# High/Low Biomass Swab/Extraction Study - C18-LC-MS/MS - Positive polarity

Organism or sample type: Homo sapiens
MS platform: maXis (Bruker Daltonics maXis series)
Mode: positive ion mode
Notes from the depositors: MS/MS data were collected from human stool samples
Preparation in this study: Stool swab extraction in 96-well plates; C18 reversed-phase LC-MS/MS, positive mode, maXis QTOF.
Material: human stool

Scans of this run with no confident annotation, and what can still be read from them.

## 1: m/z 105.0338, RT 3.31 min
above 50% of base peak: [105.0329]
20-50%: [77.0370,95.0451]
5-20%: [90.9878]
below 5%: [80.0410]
Composition C7H5O+; not identified further. This scan alone may not settle the call.

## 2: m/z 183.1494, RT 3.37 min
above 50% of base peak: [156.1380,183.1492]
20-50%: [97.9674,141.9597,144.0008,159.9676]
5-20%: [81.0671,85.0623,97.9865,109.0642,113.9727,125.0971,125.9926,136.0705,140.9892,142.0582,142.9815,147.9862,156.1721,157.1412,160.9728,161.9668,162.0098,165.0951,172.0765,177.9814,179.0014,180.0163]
Composition C10H19N2O+; not identified further. This scan alone may not settle the call. Much of the strong signal is not assigned to this ion.

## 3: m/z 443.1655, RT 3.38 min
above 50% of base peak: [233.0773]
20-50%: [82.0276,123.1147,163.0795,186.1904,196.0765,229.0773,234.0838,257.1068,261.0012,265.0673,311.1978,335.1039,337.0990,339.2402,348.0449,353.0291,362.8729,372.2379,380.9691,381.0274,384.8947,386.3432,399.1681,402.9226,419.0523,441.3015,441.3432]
Ion formula probably C22H28NaO8+. Another ion of the same compound would help confirm this. Much of the strong signal is not assigned to this ion.

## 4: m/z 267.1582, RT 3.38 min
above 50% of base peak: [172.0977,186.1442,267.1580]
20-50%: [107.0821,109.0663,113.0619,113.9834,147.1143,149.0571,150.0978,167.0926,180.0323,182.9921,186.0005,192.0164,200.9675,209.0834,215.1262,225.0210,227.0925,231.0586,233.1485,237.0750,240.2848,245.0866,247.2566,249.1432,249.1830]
Ion formula probably C15H23O4+. This scan alone may not settle the call. Much of the strong signal is not assigned to this ion.

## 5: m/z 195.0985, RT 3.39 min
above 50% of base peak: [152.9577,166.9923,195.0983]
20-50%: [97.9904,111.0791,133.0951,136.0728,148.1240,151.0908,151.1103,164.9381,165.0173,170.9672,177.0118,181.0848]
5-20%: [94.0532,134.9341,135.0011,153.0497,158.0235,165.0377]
Ion formula probably C9H16NaO3+. Another ion of the same compound would help confirm this. Much of the strong signal is not assigned to this ion.

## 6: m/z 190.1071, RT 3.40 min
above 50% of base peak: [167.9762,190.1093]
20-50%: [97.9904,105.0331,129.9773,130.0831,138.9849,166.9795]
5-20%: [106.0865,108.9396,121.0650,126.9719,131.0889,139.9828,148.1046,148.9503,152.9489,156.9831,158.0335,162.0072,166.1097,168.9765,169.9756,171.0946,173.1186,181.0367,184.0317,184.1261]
Ion formula probably C8H16NO4+. This scan alone may not settle the call. Much of the strong signal is not assigned to this ion.

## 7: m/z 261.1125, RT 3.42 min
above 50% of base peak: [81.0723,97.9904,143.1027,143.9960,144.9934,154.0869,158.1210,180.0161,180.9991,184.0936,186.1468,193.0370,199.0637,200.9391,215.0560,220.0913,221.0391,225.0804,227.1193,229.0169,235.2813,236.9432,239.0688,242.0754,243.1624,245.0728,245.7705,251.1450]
Ion formula probably C13H18NaO4+. Another ion of the same compound would help confirm this. Much of the strong signal is not assigned to this ion.

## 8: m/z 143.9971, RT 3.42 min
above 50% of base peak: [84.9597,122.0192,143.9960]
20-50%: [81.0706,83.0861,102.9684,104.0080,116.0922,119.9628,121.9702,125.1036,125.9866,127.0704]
Losses from the precursor: H2O to 125.9866.

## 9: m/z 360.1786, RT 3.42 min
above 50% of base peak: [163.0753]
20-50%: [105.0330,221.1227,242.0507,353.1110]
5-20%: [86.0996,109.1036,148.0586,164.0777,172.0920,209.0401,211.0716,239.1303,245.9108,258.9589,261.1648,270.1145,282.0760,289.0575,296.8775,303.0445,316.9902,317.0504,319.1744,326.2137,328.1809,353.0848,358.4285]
Ion formula probably C20H26NO5+. This scan alone may not settle the call. Much of the strong signal is not assigned to this ion.

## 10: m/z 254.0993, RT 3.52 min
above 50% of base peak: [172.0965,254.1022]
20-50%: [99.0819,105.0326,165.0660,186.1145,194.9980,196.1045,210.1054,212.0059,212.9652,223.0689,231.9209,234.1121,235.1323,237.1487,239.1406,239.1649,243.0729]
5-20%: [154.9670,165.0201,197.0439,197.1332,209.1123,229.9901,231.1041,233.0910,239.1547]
Ion formula probably C10H17NNaO5+. This scan alone may not settle the call. Much of the strong signal is not assigned to this ion.

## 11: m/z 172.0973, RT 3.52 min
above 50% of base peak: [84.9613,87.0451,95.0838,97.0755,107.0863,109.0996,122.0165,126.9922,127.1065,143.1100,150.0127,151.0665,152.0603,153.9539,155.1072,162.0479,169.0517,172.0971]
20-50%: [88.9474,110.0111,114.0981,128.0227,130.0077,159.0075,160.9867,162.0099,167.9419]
Ion formula probably C8H14NO3+. Much of the strong signal is not assigned to this ion.

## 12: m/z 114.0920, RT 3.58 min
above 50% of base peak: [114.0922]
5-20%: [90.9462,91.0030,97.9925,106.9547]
Ion formula probably C6H12NO+. This scan alone may not settle the call.

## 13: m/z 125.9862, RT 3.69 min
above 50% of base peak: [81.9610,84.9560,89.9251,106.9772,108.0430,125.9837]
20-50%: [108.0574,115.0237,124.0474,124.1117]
Reads as calcium adduct ion (CaC3H4NO2+). This scan alone may not settle the call. (p = 0.62)

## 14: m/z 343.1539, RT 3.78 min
above 50% of base peak: [163.0771 [C10H11O2+ loss of C10H12O3]]
20-50%: [105.0341 [C7H5O+]]
5-20%: [78.9526,91.0561,129.0506,133.1022 [C10H13+],143.9938,163.0263,164.0824,181.0824,204.0658,214.9894,229.0474,237.0997,245.0639,265.1840,270.1509,284.2948,285.0671,288.9837,303.0365,313.1195,319.1111,327.2081,330.0932,332.1844,333.6717,341.2796]
Likely Di(propylene glycol) dibenzoate, CC(COCC(C)OC(=O)c1ccccc1)OC(=O)c1ccccc1 or a close isomer (C20H22O5, [M+H]+). Class: Benzene and substituted derivatives. (p = 0.74).
Ranked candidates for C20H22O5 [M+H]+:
- Di(propylene glycol) dibenzoate, CC(COCC(C)OC(=O)c1ccccc1)OC(=O)c1ccccc1: 0.43
- 3-(3-benzoyloxypropoxy)propyl benzoate, O=C(OCCCOCCCOC(=O)c1ccccc1)c1ccccc1: 0.08
- 2-(2-benzoyloxypropoxy)propyl benzoate, CC(COC(=O)c1ccccc1)OCC(C)OC(=O)c1ccccc1: 0.06
- none of these: 0.43

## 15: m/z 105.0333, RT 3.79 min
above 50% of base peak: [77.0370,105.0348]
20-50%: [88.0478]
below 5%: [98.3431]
Ion formula probably C7H5O+. This scan alone may not settle the call.

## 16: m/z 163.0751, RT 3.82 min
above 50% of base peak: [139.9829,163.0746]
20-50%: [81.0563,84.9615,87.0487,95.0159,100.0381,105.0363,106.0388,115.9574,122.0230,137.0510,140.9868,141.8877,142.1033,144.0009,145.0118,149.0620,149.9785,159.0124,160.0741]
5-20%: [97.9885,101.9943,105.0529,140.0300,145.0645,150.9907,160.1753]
Ion formula probably C10H11O2+. This scan alone may not settle the call. Much of the strong signal is not assigned to this ion.

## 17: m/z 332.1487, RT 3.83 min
above 50% of base peak: [149.0603 [C9H9O2+ loss of C9H13NO3]]
20-50%: [150.0624]
5-20%: [97.9885 [C3NO3+],145.0525,151.0946,157.8937,173.0978 [C12H13O+ loss of C6H9NO4],193.9692,200.1088 [C13H14NO+ loss of C5H8O4],216.1189,220.0768 [C15H10NO+ loss of C3H12O4],234.9096,243.0387,247.0691,253.9541,265.0834,271.0861,273.1359,292.1386,293.1385 [C16H21O5+ loss of C2HN],297.0182,304.0944,305.1389 [C17H21O5+ loss of HCN],309.2088,315.1313,317.0684,319.6864,321.2026]
Ion formula probably C18H22NO5+. This scan alone may not settle the call. (p = 0.76).
Ranked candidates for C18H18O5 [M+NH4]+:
- Diethylene glycol dibenzoate, O=C(OCCOCCOC(=O)c1ccccc1)c1ccccc1: 0.24
- none of these: 0.76

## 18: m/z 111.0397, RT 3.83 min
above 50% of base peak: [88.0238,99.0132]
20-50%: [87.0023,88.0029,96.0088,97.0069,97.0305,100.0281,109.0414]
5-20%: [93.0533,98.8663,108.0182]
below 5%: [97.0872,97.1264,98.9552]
Unknown.

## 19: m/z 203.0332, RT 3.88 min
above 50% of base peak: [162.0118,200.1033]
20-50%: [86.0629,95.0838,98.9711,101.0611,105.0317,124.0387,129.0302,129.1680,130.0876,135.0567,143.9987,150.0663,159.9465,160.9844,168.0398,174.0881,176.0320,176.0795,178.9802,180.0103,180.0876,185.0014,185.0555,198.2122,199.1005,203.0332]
No confident match or formula.
